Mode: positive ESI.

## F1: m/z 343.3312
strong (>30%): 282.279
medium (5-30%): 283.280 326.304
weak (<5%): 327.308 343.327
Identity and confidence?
Fragment formulas: 326.304 C20H40NO2+, 282.279 C18H36NO+. Ion C20H43N2O2+, likely [M+H]+ of C20H42N2O2; structure open. Elutes at 454 s.
Ranked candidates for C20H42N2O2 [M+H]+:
  N-[2-(2-hydroxyethylamino)ethyl]hexadecanamide, CCCCCCCCCCCCCCCC(=O)NCCNCCO, p=0.30
  CCCCCCCCCCCCCCCC(=O)N(CCN)CCO (in silico), p=0.09
  other, p=0.61

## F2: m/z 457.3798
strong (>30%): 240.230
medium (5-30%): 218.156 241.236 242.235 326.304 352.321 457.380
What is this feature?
Candidate ion formulas, none certain: C29H49N2O2+, score 0.44. Elutes at 463 s.

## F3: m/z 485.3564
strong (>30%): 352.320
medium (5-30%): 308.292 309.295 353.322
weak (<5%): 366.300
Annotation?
Assigned ions: 366.300 C22H40NO3+, 352.320 C22H42NO2+, 308.292 C20H38NO+. Best ion formula, uncertain: C26H49N2O6+. Elutes at 465 s.
Ranked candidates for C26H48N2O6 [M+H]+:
  CCCCCCCCC=CCCCCCCCC(=O)N(CCO)CCN(CC(=O)O)CC(=O)O, p=0.25
  other, p=0.75

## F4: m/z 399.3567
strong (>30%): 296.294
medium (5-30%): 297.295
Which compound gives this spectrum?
Likely pendecamaine, CCCCCCCCCCCCCCCC(=O)NCCC[N+](C)(C)CC(=O)[O-] or a close isomer (C23H46N2O3, [M+H]+). Elutes at 466 s.
Ranked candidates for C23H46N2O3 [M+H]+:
  pendecamaine, CCCCCCCCCCCCCCCC(=O)NCCC[N+](C)(C)CC(=O)[O-], p=0.80
  other, p=0.20

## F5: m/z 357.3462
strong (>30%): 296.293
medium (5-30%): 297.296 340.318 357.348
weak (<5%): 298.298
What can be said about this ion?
Assigned ions: 340.318 C21H42NO2+, 296.293 C19H38NO+. [M+H]+ of C21H44N2O2; a weak lead is 3-(hexadecanoylamino)-N,N-dimethylpropan-1-amine oxide, CCCCCCCCCCCCCCCC(=O)NCCC[N+](C)(C)[O-] or something close to it. Elutes at 474 s.
Ranked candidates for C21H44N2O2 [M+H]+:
  3-(hexadecanoylamino)-N,N-dimethylpropan-1-amine oxide, CCCCCCCCCCCCCCCC(=O)NCCC[N+](C)(C)[O-], p=0.63
  other, p=0.37

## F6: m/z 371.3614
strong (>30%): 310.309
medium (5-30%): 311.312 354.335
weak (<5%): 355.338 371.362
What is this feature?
Fragment formulas: 354.335 C22H44NO2+, 310.309 C20H40NO+. Ion C22H47N2O2+, likely [M+H]+ of C22H46N2O2; structure open. Elutes at 495 s.
Ranked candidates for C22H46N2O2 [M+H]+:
  N-[2-(2-hydroxyethylamino)ethyl]octadecanamide, CCCCCCCCCCCCCCCCCC(=O)NCCNCCO, p=0.30
  N-(2-aminoethyl)-N-(2-hydroxyethyl)octadecanamide, CCCCCCCCCCCCCCCCCC(=O)N(CCN)CCO, p=0.03
  other, p=0.67

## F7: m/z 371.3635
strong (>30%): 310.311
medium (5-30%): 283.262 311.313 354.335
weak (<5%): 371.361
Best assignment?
Fragment formulas: 354.335 C22H44NO2+, 310.311 C20H40NO+, 283.262 C18H35O2+. Ion C22H47N2O2+, likely [M+H]+ of C22H46N2O2; structure open. Elutes at 498 s.
Ranked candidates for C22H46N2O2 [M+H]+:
  N-[2-(2-hydroxyethylamino)ethyl]octadecanamide, CCCCCCCCCCCCCCCCCC(=O)NCCNCCO, p=0.30
  N-(2-aminoethyl)-N-(2-hydroxyethyl)octadecanamide, CCCCCCCCCCCCCCCCCC(=O)N(CCN)CCO, p=0.03
  other, p=0.67

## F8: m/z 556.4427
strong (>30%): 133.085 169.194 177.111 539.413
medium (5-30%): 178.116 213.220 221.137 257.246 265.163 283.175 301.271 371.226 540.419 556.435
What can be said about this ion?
Main product ions: 539.413 C28H59O9+, 257.246 C16H33O2+, 169.194 C12H25+. [M+NH4]+ of C28H58O9; a weak lead is Octaethylene glycol monododecyl ether, CCCCCCCCCCCCOCCOCCOCCOCCOCCOCCOCCOCCO or something close to it. Class: Organooxygen compounds. Elutes at 521 s.
Ranked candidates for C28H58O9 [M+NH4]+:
  Octaethylene glycol monododecyl ether, CCCCCCCCCCCCOCCOCCOCCOCCOCCOCCOCCOCCO, p=0.60
  other, p=0.40

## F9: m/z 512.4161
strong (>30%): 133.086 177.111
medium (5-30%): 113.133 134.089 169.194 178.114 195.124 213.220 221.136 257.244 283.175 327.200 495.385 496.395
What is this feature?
Fragments: 495.385 C26H55O8+, 327.200 C14H31O8+, 169.194 C12H25+. [M+NH4]+ of C26H54O8; a weak lead is Dodecylheptaglycol, CCCCCCCCCCCCOCCOCCOCCOCCOCCOCCOCCO or something close to it. Elutes at 522 s.
Ranked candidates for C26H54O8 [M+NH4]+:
  Dodecylheptaglycol, CCCCCCCCCCCCOCCOCCOCCOCCOCCOCCOCCO, p=0.64
  other, p=0.36

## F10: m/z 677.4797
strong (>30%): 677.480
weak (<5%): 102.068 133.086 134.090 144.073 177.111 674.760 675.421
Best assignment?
Ion C34H70NaO11+, likely [M+Na]+ of C34H70O11; structure open. Another ion of the same compound would help confirm this. Elutes at 570 s.

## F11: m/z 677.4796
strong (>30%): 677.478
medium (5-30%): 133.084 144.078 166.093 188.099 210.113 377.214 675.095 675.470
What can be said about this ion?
Best ion formula, uncertain: C34H70NaO11+. Another ion of the same compound would help confirm this. Elutes at 574 s.

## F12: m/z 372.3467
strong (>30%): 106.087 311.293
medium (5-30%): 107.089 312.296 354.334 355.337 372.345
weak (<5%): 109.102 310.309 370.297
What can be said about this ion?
Assigned ions: 354.334 C22H44NO2+, 311.293 C20H39O2+, 106.087 C4H12NO2+. Likely N,N-bis(2-hydroxyethyl)octadecanamide, CCCCCCCCCCCCCCCCCC(=O)N(CCO)CCO or a close isomer (C22H45NO3, [M+H]+). Elutes at 581 s.
Ranked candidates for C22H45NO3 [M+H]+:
  N,N-bis(2-hydroxyethyl)octadecanamide, CCCCCCCCCCCCCCCCCC(=O)N(CCO)CCO, p=0.72
  other, p=0.28

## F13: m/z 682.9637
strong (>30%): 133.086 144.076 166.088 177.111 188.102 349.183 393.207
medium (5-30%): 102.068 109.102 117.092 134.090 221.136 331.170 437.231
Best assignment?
Low-mass fragments fit 109.102 C8H13+. Elutes at 604 s.

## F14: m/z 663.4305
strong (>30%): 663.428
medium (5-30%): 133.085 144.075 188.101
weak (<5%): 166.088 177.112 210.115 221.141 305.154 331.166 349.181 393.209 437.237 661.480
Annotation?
No annotation. Elutes at 605 s.

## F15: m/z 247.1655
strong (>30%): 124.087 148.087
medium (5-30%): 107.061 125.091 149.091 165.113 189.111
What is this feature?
Peaks explained: 165.113 C8H13N4+, 148.087 C8H10N3+, 124.087 C6H10N3+, 107.061 C6H7N2+. Best ion formula, uncertain: C12H19N6+. Elutes at 858 s.

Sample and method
Study organism: Homo sapiens
Acquired on: maXis
Material: child mattress dust
Health: no asthma
Study: Mattress Dust
Tags: asthma
Accession: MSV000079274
